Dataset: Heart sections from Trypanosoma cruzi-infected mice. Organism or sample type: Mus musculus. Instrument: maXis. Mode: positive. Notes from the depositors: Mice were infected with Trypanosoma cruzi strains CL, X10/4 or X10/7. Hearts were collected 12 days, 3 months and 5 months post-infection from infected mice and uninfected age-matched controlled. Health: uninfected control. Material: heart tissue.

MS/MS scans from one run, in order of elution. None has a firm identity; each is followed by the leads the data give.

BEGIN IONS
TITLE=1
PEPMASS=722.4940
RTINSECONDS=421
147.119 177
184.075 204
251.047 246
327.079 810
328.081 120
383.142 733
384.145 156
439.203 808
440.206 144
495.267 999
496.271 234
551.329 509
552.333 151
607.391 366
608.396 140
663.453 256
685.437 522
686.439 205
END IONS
Ion formula probably C37H73NO10P+. This scan alone may not settle the call.

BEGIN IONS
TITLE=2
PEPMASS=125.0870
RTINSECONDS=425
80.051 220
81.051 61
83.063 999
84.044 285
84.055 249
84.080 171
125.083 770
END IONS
No confident match or formula.

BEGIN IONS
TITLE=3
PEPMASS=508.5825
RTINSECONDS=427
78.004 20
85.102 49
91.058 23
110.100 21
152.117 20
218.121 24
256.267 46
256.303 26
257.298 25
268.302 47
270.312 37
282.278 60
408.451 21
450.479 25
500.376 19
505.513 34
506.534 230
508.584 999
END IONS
By mass alone: 85.102 C6H13+.

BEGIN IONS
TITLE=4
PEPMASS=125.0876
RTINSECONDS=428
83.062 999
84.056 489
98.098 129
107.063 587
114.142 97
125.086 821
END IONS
No confident match or formula.

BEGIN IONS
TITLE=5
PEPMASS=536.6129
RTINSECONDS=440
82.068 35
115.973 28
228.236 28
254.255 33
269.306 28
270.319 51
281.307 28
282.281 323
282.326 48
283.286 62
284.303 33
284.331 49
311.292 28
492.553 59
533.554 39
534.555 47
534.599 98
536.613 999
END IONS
Ion formula probably C37H78N+. This scan alone may not settle the call.

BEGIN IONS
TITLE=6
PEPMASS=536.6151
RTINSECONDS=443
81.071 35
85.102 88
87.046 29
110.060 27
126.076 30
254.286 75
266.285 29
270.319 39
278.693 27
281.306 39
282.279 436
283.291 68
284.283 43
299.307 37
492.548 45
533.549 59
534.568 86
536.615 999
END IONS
Ion formula probably C37H78N+. This scan alone may not settle the call.

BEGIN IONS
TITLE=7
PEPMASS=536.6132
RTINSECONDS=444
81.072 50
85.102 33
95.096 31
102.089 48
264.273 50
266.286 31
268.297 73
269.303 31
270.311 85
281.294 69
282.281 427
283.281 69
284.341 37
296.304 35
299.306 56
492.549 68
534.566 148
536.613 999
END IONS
Ion formula probably C37H78N+. This scan alone may not settle the call.

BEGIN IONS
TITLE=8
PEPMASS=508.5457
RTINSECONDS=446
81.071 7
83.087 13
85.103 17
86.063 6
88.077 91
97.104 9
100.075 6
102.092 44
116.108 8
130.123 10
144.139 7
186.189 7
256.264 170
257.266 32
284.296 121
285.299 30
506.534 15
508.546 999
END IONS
Tentatively N-octadecylhexadecanamide, CCCCCCCCCCCCCCCCCCNC(=O)CCCCCCCCCCCCCCC or a related isomer (C34H69NO, [M+H]+). Estimated probability 0.51.
Peak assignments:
81.071 C6H9+
83.087 C6H11+
88.077 C4H10NO+
102.092 C5H12NO+
116.108 C6H14NO+
130.123 C7H16NO+
256.264 C16H34NO+
284.296 C18H38NO+
508.546 C34H70NO+ (precursor)
Structure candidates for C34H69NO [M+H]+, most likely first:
N-octadecylhexadecanamide, CCCCCCCCCCCCCCCCCCNC(=O)CCCCCCCCCCCCCCC 0.51
N-hexadecyloctadecanamide, CCCCCCCCCCCCCCCCCC(=O)NCCCCCCCCCCCCCCCC 0.10
other 0.39

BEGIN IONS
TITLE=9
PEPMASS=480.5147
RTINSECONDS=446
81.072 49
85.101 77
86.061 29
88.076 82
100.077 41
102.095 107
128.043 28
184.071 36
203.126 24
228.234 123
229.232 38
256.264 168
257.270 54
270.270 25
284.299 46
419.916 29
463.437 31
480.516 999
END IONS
Ion formula probably C32H66NO+.

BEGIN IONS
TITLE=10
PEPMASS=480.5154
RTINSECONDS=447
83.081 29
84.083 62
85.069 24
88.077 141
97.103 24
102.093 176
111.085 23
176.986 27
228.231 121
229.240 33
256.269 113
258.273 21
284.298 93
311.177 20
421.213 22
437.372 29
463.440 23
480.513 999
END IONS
Composition C32H66NO+; not identified further. This scan alone may not settle the call.

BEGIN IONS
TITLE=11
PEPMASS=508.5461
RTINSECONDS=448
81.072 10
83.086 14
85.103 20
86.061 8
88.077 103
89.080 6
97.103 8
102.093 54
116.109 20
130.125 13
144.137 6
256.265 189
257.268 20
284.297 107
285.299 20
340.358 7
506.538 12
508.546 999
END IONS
Tentatively N-octadecylhexadecanamide, CCCCCCCCCCCCCCCCCCNC(=O)CCCCCCCCCCCCCCC or a related isomer (C34H69NO, [M+H]+). Estimated probability 0.51.
Peak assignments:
83.086 C6H11+
85.103 C6H13+
86.061 C4H8NO+
102.093 C5H12NO+
256.265 C16H34NO+
284.297 C18H38NO+
508.546 C34H70NO+ (precursor)
Structure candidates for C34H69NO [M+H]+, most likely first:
N-octadecylhexadecanamide, CCCCCCCCCCCCCCCCCCNC(=O)CCCCCCCCCCCCCCC 0.51
N-hexadecyloctadecanamide, CCCCCCCCCCCCCCCCCC(=O)NCCCCCCCCCCCCCCCC 0.10
other 0.39

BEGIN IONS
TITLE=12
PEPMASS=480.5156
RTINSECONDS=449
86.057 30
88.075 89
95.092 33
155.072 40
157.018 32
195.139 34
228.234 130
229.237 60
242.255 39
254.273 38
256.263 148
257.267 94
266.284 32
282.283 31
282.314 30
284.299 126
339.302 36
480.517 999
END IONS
Composition C32H66NO+; not identified further. This scan alone may not settle the call.

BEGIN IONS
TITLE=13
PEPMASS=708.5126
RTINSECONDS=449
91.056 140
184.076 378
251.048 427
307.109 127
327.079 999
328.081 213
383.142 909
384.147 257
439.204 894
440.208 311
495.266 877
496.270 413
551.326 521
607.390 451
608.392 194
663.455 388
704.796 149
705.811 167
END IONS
Precursor loses C2H7N to 663.455. By mass alone: 91.056 C7H7+.

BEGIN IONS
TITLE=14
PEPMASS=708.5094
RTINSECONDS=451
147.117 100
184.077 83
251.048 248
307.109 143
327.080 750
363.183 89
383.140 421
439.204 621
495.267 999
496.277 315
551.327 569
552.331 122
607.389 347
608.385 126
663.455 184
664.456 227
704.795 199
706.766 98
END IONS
Precursor loses C2H7N to 663.455. By mass alone: 147.117 C11H15+.

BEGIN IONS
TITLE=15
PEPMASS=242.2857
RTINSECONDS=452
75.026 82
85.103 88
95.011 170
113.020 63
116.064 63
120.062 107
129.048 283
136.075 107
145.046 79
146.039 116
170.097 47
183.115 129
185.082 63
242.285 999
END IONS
Ion formula probably C16H36N+. This scan alone may not settle the call.

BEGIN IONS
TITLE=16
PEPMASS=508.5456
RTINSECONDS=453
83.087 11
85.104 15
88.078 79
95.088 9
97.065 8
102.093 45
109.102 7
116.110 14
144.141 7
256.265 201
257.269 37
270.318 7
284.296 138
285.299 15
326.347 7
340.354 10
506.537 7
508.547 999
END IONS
Tentatively N-octadecylhexadecanamide, CCCCCCCCCCCCCCCCCCNC(=O)CCCCCCCCCCCCCCC or a related isomer (C34H69NO, [M+H]+). This scan alone may not settle the call. Estimated probability 0.51.
Peak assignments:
83.087 C6H11+
97.065 C6H9O+
256.265 C16H34NO+
284.296 C18H38NO+
508.547 C34H70NO+ (precursor)
Structure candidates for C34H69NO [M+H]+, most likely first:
N-octadecylhexadecanamide, CCCCCCCCCCCCCCCCCCNC(=O)CCCCCCCCCCCCCCC 0.32
other 0.68

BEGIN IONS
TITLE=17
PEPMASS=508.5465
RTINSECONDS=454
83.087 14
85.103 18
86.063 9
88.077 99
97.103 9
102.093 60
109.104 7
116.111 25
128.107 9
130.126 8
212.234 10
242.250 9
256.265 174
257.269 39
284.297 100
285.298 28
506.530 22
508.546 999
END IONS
Tentatively N-octadecylhexadecanamide, CCCCCCCCCCCCCCCCCCNC(=O)CCCCCCCCCCCCCCC or a related isomer (C34H69NO, [M+H]+). Class: Fatty Acyls. Estimated probability 0.51.
Peak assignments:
83.087 C6H11+
88.077 C4H10NO+
97.103 C7H13+
128.107 C7H14NO+
242.250 C15H32NO+
256.265 C16H34NO+
284.297 C18H38NO+
508.546 C34H70NO+ (precursor)
Structure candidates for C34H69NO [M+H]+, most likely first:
N-octadecylhexadecanamide, CCCCCCCCCCCCCCCCCCNC(=O)CCCCCCCCCCCCCCC 0.51
N-hexadecyloctadecanamide, CCCCCCCCCCCCCCCCCC(=O)NCCCCCCCCCCCCCCCC 0.10
other 0.39

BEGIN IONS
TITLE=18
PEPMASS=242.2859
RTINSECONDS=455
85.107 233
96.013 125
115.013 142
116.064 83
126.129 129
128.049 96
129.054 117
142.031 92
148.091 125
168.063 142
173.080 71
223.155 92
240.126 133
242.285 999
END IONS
Composition C16H36N+; not identified further. This scan alone may not settle the call.

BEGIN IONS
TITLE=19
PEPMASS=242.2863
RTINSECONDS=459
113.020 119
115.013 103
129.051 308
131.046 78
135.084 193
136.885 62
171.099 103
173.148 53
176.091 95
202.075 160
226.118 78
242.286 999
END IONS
Composition C16H36N+; not identified further. This scan alone may not settle the call.

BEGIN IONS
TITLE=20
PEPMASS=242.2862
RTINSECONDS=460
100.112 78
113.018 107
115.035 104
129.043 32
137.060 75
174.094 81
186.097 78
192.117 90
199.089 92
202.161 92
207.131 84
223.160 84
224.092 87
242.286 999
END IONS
Ion formula probably C16H36N+. This scan alone may not settle the call.

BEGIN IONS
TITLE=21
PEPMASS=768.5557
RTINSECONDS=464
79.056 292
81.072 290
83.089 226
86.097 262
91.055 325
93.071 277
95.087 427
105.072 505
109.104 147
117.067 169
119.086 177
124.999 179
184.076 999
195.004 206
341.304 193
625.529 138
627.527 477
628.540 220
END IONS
Ion C43H79NO8P+, likely [M+H]+ of C43H78NO8P; structure open. Estimated probability 0.94.
Peak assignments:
79.056 C6H7+
86.097 C5H12N+
91.055 C7H7+
93.071 C7H9+
119.086 C9H11+
184.076 C12H10NO+
195.004 C5H8O6P+
341.304 C21H41O3+
628.540 C37H75NO4P+ (loss of C6H4O4)

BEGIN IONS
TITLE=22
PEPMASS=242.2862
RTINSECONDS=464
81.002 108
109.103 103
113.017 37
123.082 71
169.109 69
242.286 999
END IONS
Ion formula probably C16H36N+. This scan alone may not settle the call.

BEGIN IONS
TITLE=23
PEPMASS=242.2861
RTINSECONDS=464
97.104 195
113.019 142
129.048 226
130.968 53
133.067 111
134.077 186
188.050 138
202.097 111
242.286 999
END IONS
Ion formula probably C16H36N+. This scan alone may not settle the call. Some main peaks are unassigned, so the spectrum may be mixed.

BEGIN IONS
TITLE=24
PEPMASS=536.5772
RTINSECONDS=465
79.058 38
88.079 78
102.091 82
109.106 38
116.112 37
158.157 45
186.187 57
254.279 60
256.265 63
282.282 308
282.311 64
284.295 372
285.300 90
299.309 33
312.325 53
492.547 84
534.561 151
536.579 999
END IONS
Tentatively N-octadecyloctadecanamide, CCCCCCCCCCCCCCCCCCNC(=O)CCCCCCCCCCCCCCCCC or a related isomer (C36H73NO, [M+H]+). Estimated probability 0.60.
Peak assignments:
102.091 C5H12NO+
186.187 C11H24NO+
256.265 C16H34NO+
282.282 C18H36NO+
284.295 C18H38NO+
312.325 C20H42NO+
492.547 C34H70N+ (loss of C2H4O)
536.579 C36H74NO+ (precursor)
Structure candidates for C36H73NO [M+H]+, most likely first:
N-octadecyloctadecanamide, CCCCCCCCCCCCCCCCCCNC(=O)CCCCCCCCCCCCCCCCC 0.60
16-methyl-N-(16-methylheptadecyl)heptadecanamide, CC(C)CCCCCCCCCCCCCCCNC(=O)CCCCCCCCCCCCCCC(C)C 0.05
other 0.35

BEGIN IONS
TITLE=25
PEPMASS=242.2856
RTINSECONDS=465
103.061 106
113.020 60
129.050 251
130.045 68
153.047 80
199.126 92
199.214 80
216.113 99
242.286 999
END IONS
Ion formula probably C16H36N+. This scan alone may not settle the call.
